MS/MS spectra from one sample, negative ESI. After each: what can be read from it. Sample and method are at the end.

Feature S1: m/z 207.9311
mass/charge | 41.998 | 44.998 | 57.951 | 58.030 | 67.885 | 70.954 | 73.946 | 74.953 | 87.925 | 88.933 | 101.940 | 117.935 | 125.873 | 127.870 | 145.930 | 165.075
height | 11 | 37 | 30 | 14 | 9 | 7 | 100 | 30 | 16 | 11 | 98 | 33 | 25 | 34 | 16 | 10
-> Reads as inorganic or metal-containing ion. Confidence 0.80. Retention 420 s. Energy setting: 35.

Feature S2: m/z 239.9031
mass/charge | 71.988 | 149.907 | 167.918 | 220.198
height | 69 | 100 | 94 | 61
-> Reads as inorganic or metal-containing ion. Confidence 0.65. Retention 421 s. Energy setting: 35.

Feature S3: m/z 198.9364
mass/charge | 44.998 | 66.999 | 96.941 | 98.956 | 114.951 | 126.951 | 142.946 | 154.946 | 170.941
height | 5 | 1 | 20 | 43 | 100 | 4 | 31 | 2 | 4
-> Reads as inorganic or metal-containing ion. Confidence 0.80. Retention 421 s. Energy setting: 35.

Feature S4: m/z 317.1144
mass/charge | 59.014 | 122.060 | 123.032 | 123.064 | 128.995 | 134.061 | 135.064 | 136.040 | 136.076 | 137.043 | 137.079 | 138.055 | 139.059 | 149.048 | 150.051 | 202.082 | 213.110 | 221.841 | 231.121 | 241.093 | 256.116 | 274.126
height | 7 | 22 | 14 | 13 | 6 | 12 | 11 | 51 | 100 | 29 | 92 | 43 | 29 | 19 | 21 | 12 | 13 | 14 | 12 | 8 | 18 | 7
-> The ion is C16H17N2O5-. This scan alone may not settle the call. Much of the strong signal is not assigned to this ion. Retention 421 s. Energy setting: 35.

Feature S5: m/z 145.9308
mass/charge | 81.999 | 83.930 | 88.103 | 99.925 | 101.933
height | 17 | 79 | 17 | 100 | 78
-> Reads as inorganic or metal-containing ion. Confidence 0.65. Retention 421 s. Energy setting: 35.

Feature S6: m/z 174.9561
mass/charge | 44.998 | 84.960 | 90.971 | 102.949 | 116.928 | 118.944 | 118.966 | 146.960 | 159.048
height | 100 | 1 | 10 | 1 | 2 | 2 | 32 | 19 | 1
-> Reads as inorganic or metal-containing ion. Confidence 0.80. Retention 422 s. Energy setting: 35.

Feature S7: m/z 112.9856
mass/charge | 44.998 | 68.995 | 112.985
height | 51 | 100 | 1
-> Likely Trifluoroacetic acid, O=C(O)C(F)(F)F (C2HF3O2, [M-H]-). Confidence 0.81. Retention 422 s. Energy setting: 35.
Annotated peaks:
68.995 CF3- loss of CO2
112.985 C2F3O2- precursor
Candidates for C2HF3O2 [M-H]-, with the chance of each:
Trifluoroacetic acid, O=C(O)C(F)(F)F: 0.81
something else: 0.19

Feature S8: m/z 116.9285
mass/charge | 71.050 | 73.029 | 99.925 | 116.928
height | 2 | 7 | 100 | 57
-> Reads as inorganic or metal-containing ion. This scan alone may not settle the call. Confidence 0.78. Retention 423 s. Energy setting: 35.

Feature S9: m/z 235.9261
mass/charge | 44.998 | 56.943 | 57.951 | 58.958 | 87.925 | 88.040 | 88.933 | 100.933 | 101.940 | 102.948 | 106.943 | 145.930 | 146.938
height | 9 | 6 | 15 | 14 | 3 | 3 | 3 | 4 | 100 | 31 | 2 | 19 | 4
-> Reads as inorganic or metal-containing ion. Confidence 0.80. Retention 423 s. Energy setting: 35.

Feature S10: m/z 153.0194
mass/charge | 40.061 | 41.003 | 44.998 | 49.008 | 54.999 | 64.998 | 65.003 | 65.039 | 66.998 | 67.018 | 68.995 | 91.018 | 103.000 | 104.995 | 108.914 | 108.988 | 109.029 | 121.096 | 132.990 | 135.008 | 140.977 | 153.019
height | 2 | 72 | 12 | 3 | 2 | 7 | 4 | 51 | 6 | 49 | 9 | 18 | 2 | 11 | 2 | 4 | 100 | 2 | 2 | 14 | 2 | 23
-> Ion C7H5O4-, likely [M-H]- of C7H6O4; structure open. Confidence 1.00. Retention 423 s. Energy setting: 35.
Annotated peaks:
41.003 C2HO-
44.998 CHO2-
65.039 C5H5- loss of C2O4
67.018 C4H3O- loss of C3H2O3
109.029 C6H5O2- loss of CO2
153.019 C7H5O4- precursor
Candidates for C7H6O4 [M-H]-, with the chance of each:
2,4-Dihydroxybenzoic acid, O=C(O)c1ccc(O)cc1O: 0.30
2,6-Dihydroxybenzoic acid, O=C(O)c1c(O)cccc1O: 0.08
something else: 0.62

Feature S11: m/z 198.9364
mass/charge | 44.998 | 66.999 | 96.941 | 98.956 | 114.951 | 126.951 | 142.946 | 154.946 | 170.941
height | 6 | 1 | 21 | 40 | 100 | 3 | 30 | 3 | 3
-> Reads as inorganic or metal-containing ion. Confidence 0.80. Retention 424 s. Energy setting: 35.

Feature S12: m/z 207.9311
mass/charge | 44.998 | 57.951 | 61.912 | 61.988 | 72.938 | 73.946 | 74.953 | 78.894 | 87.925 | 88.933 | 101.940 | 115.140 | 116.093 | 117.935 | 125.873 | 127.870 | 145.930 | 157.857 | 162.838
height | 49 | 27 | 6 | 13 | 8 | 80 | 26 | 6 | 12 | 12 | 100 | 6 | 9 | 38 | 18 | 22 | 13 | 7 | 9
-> Reads as inorganic or metal-containing ion. Confidence 0.80. Retention 425 s. Energy setting: 35.

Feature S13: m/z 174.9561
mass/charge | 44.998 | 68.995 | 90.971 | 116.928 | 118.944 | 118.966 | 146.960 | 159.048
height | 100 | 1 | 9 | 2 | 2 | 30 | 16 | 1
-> Reads as inorganic or metal-containing ion. Confidence 0.80. Retention 425 s. Energy setting: 35.

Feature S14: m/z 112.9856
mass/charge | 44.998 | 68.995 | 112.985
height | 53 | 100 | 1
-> Likely Trifluoroacetic acid, O=C(O)C(F)(F)F (C2HF3O2, [M-H]-). Class: Carboxylic acids and derivatives. Confidence 0.81. Retention 426 s. Energy setting: 35.
Annotated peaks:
68.995 CF3- loss of CO2
112.985 C2F3O2- precursor
Candidates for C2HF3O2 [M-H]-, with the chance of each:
Trifluoroacetic acid, O=C(O)C(F)(F)F: 0.81
something else: 0.19

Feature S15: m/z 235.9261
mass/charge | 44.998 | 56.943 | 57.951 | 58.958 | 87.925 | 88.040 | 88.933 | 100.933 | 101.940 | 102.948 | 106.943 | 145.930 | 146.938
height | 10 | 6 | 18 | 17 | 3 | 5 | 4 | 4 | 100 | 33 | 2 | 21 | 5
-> Reads as inorganic or metal-containing ion. Confidence 0.80. Retention 426 s. Energy setting: 35.

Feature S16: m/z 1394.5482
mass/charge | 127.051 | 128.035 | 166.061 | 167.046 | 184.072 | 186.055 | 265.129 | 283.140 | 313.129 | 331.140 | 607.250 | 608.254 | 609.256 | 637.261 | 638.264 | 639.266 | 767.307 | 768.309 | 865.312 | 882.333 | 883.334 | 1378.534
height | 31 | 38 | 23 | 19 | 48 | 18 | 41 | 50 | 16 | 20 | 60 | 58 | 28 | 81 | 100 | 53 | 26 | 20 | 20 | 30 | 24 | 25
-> No formula scored well. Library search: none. Retention 427 s. Energy setting: 35.

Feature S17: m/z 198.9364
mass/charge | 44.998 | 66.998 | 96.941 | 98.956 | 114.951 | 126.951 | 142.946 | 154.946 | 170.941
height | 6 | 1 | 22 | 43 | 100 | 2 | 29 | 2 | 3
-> Reads as inorganic or metal-containing ion. Confidence 0.80. Retention 427 s. Energy setting: 35.

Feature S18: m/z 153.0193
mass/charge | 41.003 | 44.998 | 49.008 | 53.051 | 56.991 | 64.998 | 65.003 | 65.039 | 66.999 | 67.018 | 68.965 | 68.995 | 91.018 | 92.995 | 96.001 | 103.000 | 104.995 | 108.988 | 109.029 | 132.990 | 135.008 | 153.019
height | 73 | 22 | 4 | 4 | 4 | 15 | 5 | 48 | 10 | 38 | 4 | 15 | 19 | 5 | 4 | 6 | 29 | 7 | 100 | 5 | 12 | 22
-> Ion C7H5O4-, likely [M-H]- of C7H6O4; structure open. Class: Benzene and substituted derivatives. Confidence 0.99. Retention 428 s. Energy setting: 35.
Annotated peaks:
41.003 C2HO-
44.998 CHO2-
49.008 C4H-
65.003 C4HO- loss of C3H4O3
65.039 C5H5- loss of C2O4
67.018 C4H3O- loss of C3H2O3
109.029 C6H5O2- loss of CO2
153.019 C7H5O4- precursor
Candidates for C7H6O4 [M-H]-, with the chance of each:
2,4-Dihydroxybenzoic acid, O=C(O)c1ccc(O)cc1O: 0.30
2,6-Dihydroxybenzoic acid, O=C(O)c1c(O)cccc1O: 0.08
something else: 0.62

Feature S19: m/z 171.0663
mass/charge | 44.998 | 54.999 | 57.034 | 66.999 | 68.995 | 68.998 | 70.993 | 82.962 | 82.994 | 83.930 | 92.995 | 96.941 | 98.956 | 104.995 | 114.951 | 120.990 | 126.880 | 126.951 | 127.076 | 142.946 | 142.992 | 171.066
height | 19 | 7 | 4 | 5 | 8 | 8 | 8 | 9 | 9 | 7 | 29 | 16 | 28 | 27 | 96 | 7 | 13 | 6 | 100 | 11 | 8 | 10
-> Ion C8H11O4-, likely [M-H]- of C8H12O4; structure open. Much of the strong signal is not assigned to this ion. The spectrum may be mixed. Retention 428 s. Energy setting: 35.

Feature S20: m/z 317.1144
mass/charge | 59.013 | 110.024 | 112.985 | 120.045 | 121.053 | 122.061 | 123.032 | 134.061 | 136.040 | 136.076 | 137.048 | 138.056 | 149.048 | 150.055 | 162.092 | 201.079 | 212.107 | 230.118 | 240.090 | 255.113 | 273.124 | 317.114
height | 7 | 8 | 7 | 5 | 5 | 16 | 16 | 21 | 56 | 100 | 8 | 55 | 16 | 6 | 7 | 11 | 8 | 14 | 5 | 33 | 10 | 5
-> [M-H]- of C16H18N2O5; a weak lead is C=CC1=C(C)C(O)(C=C2NC(=O)C(CCC(=O)O)=C2C)NC1=O or something close to it. Confidence 0.50. Retention 428 s. Energy setting: 35.
Annotated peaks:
59.013 C2H3O2-
110.024 C5H4NO2-
120.045 C7H6NO-
122.061 C7H8NO-
123.032 C6H5NO2-•
134.061 C8H8NO-
136.040 C7H6NO2-
136.076 C8H10NO-
138.056 C7H8NO2-
149.048 C8H7NO2-•
150.055 C8H8NO2-
162.092 C10H12NO-
201.079 C12H11NO2-•
212.107 C14H14NO-
230.118 C14H16NO2- loss of C2HNO3
255.113 C15H15N2O2- loss of CH2O3
317.114 C16H17N2O5- precursor
Candidates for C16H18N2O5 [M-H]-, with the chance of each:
C=CC1=C(C)C(=O)NC1(O)C=C1NC(=O)C(CCC(=O)O)=C1C: 0.16
C=CC1=C(C)C(O)(C=C2NC(=O)C(CCC(=O)O)=C2C)NC1=O: 0.11
C=CC1=C(C)C(=CC2(O)NC(=O)C(CCC(=O)O)=C2C)NC1=O: 0.05
something else: 0.68

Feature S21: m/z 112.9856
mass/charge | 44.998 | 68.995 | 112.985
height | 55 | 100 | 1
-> Likely Trifluoroacetic acid, O=C(O)C(F)(F)F (C2HF3O2, [M-H]-). Confidence 0.81. Retention 428 s. Energy setting: 35.
Annotated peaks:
68.995 CF3- loss of CO2
112.985 C2F3O2- precursor
Candidates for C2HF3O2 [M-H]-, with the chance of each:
Trifluoroacetic acid, O=C(O)C(F)(F)F: 0.81
something else: 0.19

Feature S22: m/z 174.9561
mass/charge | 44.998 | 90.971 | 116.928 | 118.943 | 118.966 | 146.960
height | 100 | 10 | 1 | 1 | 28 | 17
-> Reads as inorganic or metal-containing ion. Confidence 0.80. Retention 429 s. Energy setting: 35.

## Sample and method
Organism or sample type: Homo sapiens
Instrument: Thermo Orbitrap Fusion Lumos Tribrid
Preparation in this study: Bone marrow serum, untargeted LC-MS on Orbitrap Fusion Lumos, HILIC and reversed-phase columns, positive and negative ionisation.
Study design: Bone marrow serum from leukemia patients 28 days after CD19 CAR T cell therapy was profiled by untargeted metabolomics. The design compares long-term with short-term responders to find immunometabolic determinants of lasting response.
Time: day 28 after CAR T infusion
Treatment: CD19 CAR T cell therapy
Method: reversed-phase negative
Clinical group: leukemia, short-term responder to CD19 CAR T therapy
Material: bone marrow serum
Study: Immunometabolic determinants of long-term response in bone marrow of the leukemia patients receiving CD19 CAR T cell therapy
